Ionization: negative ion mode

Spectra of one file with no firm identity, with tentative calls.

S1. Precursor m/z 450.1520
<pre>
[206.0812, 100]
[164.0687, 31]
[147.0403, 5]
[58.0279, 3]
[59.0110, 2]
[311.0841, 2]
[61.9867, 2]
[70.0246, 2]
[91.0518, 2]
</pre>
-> Candidate ion formulas, none certain: C20H24N3O9- (score 0.37, explains 90%).

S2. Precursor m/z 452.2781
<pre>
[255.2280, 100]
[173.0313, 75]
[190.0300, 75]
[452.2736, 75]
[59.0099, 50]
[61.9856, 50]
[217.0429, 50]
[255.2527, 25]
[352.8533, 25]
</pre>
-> Ion formula probably C21H43NO7P-.

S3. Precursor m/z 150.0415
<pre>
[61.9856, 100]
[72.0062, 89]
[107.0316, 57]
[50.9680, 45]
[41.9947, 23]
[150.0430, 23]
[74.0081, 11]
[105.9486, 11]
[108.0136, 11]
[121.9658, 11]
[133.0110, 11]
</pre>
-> Ion formula probably C5H4N5O-. Much of the strong signal is not assigned to this ion.
